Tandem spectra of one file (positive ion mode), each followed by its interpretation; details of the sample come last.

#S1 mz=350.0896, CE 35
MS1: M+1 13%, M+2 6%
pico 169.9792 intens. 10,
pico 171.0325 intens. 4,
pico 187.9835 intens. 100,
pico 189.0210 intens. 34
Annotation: Not annotated. Retention time: 1601 s.

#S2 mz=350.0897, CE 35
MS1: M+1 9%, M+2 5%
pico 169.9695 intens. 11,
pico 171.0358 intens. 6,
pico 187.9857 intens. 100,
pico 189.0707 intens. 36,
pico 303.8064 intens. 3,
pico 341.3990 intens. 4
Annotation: Ranked ion formulas (unconfirmed): C15H17N3O5P+ (63% of fragment height). Retention time: 1608 s.

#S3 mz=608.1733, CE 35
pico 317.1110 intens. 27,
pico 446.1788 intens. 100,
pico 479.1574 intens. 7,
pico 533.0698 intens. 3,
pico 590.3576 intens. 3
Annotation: Ranked ion formulas (unconfirmed): C29H31NNaO12+ (76% of fragment height). Retention time: 1612 s.

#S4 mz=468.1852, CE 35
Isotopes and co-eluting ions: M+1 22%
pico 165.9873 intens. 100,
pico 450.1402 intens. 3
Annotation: No annotation. Retention time: 1704 s.

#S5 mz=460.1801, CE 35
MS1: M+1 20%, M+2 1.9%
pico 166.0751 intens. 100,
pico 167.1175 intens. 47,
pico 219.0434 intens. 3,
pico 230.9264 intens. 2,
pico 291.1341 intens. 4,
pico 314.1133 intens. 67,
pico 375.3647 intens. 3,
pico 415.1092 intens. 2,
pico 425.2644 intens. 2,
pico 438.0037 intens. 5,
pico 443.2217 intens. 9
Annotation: No annotation. Retention time: 1725 s.

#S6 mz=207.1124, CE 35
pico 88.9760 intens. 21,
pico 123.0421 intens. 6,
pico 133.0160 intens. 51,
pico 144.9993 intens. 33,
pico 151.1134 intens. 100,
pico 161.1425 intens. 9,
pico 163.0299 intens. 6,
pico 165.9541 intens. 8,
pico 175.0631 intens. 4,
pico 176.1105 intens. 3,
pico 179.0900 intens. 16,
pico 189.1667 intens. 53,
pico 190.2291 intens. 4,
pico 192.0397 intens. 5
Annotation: Best ion formula, uncertain: C11H15N2O2+. This scan alone may not settle the call. Much of the strong signal is not assigned to this ion. The spectrum may be mixed. Retention time: 1735 s.

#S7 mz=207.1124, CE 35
pico 89.0402 intens. 23,
pico 107.0502 intens. 4,
pico 123.1064 intens. 6,
pico 133.0753 intens. 64 C8H9N2+ (loss of C3H6O2),
pico 145.0464 intens. 34,
pico 147.1340 intens. 6,
pico 151.0760 intens. 100 C9H11O2+ (loss of C2H4N2),
pico 161.2003 intens. 11,
pico 165.0952 intens. 10,
pico 166.0217 intens. 12,
pico 171.2000 intens. 4,
pico 176.1463 intens. 8,
pico 179.1301 intens. 20,
pico 189.1611 intens. 54
Annotation: Best ion formula, uncertain: C11H15N2O2+. Retention time: 1737 s.

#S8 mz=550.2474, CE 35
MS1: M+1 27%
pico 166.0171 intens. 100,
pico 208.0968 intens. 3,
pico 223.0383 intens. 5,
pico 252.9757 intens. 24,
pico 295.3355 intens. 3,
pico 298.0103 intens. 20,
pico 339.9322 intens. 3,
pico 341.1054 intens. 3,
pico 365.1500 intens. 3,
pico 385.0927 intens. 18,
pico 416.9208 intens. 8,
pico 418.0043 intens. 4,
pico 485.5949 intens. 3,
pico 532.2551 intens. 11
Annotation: Unknown. Retention time: 1739 s.

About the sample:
Listed for the study as a whole: Petroselinum crispum, blank sample
MS platform: LTQ-FT (Thermo Fisher Scientific)
Sample: cultivar: Paramount; organism: Petroselinum crispum; tissue: root; treatment: cultivation shelf grown
Dataset: LC-MS analysis of parsley
